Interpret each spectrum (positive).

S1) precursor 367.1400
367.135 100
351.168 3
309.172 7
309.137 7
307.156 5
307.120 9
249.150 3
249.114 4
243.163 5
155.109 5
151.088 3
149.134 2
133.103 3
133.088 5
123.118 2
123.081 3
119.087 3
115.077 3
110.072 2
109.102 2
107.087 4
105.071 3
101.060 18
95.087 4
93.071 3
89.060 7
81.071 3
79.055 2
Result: Neutral losses: C2H4O2 to 307.120. Low-mass fragments fit 123.081 C8H11O+, 109.102 C8H13+, 89.060 C4H9O2+, 81.071 C6H9+, 79.055 C6H7+. No confident formula. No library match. RT = 225 s

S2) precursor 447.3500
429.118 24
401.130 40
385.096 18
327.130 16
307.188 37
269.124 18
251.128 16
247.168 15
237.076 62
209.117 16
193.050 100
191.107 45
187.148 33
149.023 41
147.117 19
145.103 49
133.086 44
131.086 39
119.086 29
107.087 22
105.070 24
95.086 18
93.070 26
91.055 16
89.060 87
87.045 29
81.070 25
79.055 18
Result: Low-mass fragments fit 131.086 C10H11+, 119.086 C9H11+, 93.070 C7H9+, 89.060 C4H9O2+, 81.070 C6H9+. No confident formula. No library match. RT = 227 s

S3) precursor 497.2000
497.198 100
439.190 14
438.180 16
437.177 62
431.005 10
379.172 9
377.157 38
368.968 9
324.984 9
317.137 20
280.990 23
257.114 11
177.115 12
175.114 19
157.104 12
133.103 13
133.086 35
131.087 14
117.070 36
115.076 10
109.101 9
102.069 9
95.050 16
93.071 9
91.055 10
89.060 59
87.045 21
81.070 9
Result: Neutral losses: C2H4O2 to 437.177, C6H12O6 to 317.137. Main product ions: 437.177 C20H30NaO9+, 377.157 C18H26NaO7+, 280.990 C9H6NaO9+, 117.070 C9H9+, 89.060 C4H9O2+, 87.045 C4H7O2+. Ion formula probably C22H34NaO11+. (p = 0.56). RT = 230 s

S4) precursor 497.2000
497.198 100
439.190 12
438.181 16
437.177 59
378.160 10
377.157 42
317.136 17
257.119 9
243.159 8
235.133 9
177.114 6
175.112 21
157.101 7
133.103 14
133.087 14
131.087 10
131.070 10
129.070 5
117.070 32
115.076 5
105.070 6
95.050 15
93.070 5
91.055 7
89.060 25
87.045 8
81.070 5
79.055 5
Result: Neutral losses: C2H4O2 to 437.177, C6H12O6 to 317.136. Fragments: 437.177 C20H30NaO9+, 377.157 C18H26NaO7+, 117.070 C9H9+, 89.060 C4H9O2+. Ion formula probably C22H34NaO11+. (p = 0.56). RT = 235 s

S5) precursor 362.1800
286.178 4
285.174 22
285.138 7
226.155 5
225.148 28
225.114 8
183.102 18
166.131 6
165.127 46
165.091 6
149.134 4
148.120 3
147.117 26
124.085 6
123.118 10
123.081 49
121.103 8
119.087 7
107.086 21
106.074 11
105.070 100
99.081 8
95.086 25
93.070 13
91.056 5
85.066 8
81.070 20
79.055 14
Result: Likely formula C16H24O8 ([M+NH4]+, ion C16H28NO8+). This ion alone may not settle the call. (p = 0.74). RT = 236 s

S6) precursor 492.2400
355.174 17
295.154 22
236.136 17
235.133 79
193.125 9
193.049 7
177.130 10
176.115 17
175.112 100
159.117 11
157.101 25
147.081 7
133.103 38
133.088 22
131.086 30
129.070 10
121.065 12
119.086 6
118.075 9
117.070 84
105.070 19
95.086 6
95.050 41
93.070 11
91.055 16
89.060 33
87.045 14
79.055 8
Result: Low-mass fragments fit 157.101 C12H13+, 131.086 C10H11+, 117.070 C9H9+, 105.070 C8H9+, 89.060 C4H9O2+. No confident formula. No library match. RT = 237 s

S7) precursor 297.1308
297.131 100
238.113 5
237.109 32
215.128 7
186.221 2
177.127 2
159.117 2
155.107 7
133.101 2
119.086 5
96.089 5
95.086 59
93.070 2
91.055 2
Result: Neutral losses: C2H4O2 to 237.109. Likely formula C13H22O6 ([M+Na]+, ion C13H22NaO6+). (p = 0.85). RT = 237 s.
Candidates for C13H22O6 [M+Na]+, with the chance of each: (3,5-diacetyloxy-2,4-dimethylpentyl) acetate, CC(=O)OCC(C)C(OC(C)=O)C(C)COC(C)=O 5%; 2,2-bis(acetyloxymethyl)pentyl acetate, CCCC(COC(C)=O)(COC(C)=O)COC(C)=O 5%; 4,7-diacetyloxyheptyl acetate, CC(=O)OCCCC(CCCOC(C)=O)OC(C)=O 4%; something else 86%

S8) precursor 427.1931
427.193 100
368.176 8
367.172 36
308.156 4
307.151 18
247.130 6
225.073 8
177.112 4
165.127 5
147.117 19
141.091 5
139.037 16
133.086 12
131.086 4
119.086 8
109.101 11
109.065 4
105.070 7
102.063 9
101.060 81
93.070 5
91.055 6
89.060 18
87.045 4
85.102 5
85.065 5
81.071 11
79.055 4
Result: Neutral losses: C2H4O2 to 367.172. Likely formula C19H32O9 ([M+Na]+, ion C19H32NaO9+). This ion alone may not settle the call. (p = 0.89). RT = 240 s

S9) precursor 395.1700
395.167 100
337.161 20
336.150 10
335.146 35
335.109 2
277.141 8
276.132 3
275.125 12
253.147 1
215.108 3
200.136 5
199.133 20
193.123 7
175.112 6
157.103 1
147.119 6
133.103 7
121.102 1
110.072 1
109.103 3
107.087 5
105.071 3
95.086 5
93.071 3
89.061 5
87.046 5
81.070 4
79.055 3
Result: Peaks explained: 337.161 C16H26NaO6+, 335.146 C16H24NaO6+, 275.125 C14H20NaO4+, 199.133 C11H19O3+. Likely formula C18H28O8 ([M+Na]+, ion C18H28NaO8+). (p = 0.80). RT = 242 s

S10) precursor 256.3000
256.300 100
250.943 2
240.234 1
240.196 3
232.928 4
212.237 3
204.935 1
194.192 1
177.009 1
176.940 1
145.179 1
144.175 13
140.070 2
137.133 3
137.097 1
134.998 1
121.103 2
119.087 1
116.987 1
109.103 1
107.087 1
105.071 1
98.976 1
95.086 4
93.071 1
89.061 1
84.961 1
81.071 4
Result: Ion formula C17H38N+; adduct and structure open. A better scan would help confirm this. RT = 243 s

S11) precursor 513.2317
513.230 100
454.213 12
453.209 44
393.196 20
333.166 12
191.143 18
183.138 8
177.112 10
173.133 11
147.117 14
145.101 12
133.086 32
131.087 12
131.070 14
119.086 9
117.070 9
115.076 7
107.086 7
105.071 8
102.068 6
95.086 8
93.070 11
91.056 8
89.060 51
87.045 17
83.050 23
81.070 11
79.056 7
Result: Neutral losses: C2H4O2 to 453.209, C6H12O6 to 333.166. Fragment formulas: 453.209 C21H34NaO9+, 191.143 C13H19O+, 89.060 C4H9O2+, 83.050 C5H7O+. Likely formula C23H38O11 ([M+Na]+, ion C23H38NaO11+). (p = 0.79). RT = 244 s

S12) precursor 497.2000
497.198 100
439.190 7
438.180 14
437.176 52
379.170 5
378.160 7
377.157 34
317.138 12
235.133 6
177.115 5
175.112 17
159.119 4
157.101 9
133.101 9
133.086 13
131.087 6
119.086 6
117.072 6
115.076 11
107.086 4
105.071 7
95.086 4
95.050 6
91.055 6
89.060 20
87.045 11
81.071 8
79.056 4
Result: Neutral losses: C6H12O6 to 317.138. Main product ions: 437.176 C20H30NaO9+, 377.157 C18H26NaO7+, 175.112 C12H15O+, 89.060 C4H9O2+. Ion formula probably C22H34NaO11+. (p = 0.56). RT = 247 s

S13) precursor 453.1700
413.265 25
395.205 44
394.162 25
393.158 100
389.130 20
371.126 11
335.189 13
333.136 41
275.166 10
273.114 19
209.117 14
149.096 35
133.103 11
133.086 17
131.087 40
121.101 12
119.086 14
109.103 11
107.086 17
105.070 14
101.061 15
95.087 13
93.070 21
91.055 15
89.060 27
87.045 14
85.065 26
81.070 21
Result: Fragment formulas: 149.096 C10H13O+, 89.060 C4H9O2+. Likely formula C20H30O10 ([M+Na]+, ion C20H30NaO10+). RT = 247 s

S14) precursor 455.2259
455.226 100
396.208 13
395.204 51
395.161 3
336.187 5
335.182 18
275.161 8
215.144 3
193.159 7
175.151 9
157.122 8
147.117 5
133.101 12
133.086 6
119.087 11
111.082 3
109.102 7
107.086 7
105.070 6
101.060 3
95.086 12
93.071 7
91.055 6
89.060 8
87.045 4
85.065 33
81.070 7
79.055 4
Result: Neutral losses: C2H4O2 to 395.204, C6H12O6 to 275.161. Fragment formulas: 395.204 C19H32NaO7+, 335.182 C17H28NaO5+, 275.161 C15H24NaO3+, 157.122 C9H17O2+, 95.086 C7H11+, 85.065 C5H9O+. Likely formula C21H36O9 ([M+Na]+, ion C21H36NaO9+). (p = 0.75). RT = 250 s

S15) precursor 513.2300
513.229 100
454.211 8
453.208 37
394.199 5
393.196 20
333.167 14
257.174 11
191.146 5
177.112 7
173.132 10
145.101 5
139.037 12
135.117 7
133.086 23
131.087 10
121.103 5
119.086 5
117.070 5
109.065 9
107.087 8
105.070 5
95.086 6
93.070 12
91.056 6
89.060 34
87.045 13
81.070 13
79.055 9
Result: Neutral losses: C2H4O2 to 453.208, C6H12O6 to 333.167. Assigned ions: 453.208 C21H34NaO9+, 89.060 C4H9O2+. Likely formula C23H38O11 ([M+Na]+, ion C23H38NaO11+). (p = 0.79). RT = 251 s

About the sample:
Organism or sample type: Homo sapiens
Mass spectrometer: Q Exactive
Preparation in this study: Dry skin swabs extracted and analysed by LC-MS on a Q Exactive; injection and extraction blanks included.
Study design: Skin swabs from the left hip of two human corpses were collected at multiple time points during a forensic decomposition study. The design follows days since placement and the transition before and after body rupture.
Material: skin swab, left hip (dry swab)
Time: 0 days since placement
Clinical group: pre rupture
Dataset: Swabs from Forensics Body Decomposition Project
